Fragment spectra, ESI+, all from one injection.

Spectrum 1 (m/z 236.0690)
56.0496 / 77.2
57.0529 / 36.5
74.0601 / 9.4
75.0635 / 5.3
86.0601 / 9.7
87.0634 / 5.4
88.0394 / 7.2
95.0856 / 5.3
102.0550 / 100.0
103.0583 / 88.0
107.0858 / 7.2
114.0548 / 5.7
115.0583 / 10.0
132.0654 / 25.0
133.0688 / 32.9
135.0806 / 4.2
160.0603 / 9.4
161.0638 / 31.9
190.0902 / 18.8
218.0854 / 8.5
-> Small ions: 160.0603 C6H10NO4+, 132.0654 C5H10NO3+, 114.0548 C5H8NO2+, 102.0550 C4H8NO2+, 88.0394 C3H6NO2+, 86.0601 C4H8NO+, 74.0601 C3H8NO+, 56.0496 C3H6N+. The spectrum may be mixed. tR 10.4 min. Energy setting: 35.

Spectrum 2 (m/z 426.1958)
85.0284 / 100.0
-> Small ions: 85.0284 C4H5O2+. The spectrum may be mixed. tR 10.4 min. Energy setting: 35.

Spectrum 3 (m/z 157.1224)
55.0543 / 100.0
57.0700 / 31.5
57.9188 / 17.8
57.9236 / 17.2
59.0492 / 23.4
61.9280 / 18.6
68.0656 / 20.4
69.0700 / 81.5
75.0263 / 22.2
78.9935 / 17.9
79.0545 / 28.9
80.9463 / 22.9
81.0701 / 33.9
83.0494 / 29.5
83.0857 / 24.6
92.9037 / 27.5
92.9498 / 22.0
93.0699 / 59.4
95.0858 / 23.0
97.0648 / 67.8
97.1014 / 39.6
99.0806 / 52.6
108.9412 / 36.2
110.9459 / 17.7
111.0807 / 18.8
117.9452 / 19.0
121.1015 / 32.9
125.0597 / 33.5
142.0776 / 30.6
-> Neutral losses: 2 H2O to 121.1015, C2H4O2 to 97.1014. Small ions: 99.0806 C6H11O+, 97.1014 C7H13+, 97.0648 C6H9O+, 83.0494 C5H7O+, 81.0701 C6H9+, 69.0700 C5H9+, 57.0700 C4H9+, 55.0543 C4H7+. The spectrum may be mixed. tR 10.4 min. Energy setting: 35.

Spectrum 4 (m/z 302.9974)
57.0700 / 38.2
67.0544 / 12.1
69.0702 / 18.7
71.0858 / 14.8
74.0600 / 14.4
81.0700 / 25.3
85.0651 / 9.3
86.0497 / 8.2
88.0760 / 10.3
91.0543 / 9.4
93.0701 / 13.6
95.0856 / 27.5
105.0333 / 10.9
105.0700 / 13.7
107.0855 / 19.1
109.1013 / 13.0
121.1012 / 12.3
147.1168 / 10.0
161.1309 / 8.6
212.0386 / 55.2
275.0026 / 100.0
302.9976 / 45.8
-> Neutral losses: CO to 275.0026. Small ions: 95.0856 C7H11+, 93.0701 C7H9+, 81.0700 C6H9+, 74.0600 C3H8NO+, 71.0858 C5H11+, 69.0702 C5H9+, 67.0544 C5H7+, 57.0700 C4H9+. tR 10.4 min. Energy setting: 35.

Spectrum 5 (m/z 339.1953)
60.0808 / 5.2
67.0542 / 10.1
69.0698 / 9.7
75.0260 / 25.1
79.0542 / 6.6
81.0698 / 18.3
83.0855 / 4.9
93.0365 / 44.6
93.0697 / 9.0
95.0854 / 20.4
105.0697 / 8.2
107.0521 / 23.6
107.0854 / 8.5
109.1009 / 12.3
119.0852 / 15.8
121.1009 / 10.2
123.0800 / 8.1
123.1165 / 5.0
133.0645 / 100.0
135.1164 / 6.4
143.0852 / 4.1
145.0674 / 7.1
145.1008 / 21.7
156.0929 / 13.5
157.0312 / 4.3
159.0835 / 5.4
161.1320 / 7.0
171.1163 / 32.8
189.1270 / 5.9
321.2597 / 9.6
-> Small ions: 133.0645 C9H9O+, 121.1009 C9H13+, 119.0852 C9H11+, 109.1009 C8H13+, 95.0854 C7H11+, 81.0698 C6H9+, 69.0698 C5H9+, 67.0542 C5H7+. The spectrum may be mixed. tR 10.4 min. Energy setting: 35.

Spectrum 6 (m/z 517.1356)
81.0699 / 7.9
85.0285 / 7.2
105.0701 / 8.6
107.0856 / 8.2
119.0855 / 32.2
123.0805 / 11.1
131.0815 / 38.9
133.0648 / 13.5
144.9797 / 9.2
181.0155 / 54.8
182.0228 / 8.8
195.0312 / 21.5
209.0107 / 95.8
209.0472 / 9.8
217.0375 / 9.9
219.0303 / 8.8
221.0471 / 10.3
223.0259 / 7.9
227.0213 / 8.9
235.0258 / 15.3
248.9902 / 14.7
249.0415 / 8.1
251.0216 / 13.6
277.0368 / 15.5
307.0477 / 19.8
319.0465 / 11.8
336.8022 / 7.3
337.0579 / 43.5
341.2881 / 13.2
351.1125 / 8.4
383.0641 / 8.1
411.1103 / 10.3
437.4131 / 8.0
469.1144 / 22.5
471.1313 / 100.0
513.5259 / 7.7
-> Neutral losses: CH2O2 to 471.1313. Small ions: 131.0815 C5H11N2O2+, 123.0805 C8H11O+, 119.0855 C9H11+, 107.0856 C8H11+, 105.0701 C8H9+, 85.0285 C4H5O2+, 81.0699 C6H9+. Formula candidates: C26H21N4O8+, score 0.22. tR 10.5 min. Energy setting: 35.

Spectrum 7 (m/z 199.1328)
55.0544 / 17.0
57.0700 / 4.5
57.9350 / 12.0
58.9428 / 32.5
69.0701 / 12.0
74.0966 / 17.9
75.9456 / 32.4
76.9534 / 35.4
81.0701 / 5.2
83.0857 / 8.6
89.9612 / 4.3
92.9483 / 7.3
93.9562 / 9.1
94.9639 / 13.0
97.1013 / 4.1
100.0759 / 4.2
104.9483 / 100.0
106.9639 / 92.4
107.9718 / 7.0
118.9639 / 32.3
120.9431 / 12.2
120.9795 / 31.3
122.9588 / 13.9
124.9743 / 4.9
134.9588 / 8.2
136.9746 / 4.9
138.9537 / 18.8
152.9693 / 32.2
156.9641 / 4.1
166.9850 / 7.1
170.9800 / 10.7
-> Tentative composition C11H19O3+. The call may need more than this one scan. Some main peaks are unassigned, so the spectrum may be mixed. The spectrum may be mixed. tR 10.5 min. Energy setting: 35.

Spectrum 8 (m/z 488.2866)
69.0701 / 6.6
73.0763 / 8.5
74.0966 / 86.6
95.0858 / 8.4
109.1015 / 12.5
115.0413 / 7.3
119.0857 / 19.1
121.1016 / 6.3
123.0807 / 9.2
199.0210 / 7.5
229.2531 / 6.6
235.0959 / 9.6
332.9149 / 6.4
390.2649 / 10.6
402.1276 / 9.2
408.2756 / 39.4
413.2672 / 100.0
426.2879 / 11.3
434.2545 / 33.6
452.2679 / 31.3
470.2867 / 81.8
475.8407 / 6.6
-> Neutral losses: 3 H2O to 434.2545. Small ions: 123.0807 C8H11O+, 121.1016 C9H13+, 119.0857 C9H11+, 109.1015 C8H13+, 95.0858 C7H11+, 74.0966 C4H12N+, 73.0763 C3H9N2+, 69.0701 C5H9+. The spectrum may be mixed. tR 10.5 min. Energy setting: 35.

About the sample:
Acquired on: Thermo Orbitrap ID-X tribrid
Run type: pooled QC
This injection: chromatography: Reversed phase; Thermo Accucore C18 (100 2.1mm, 2.6um); material: Blood (plasma)
Dataset: Metabolomics of COVID patients
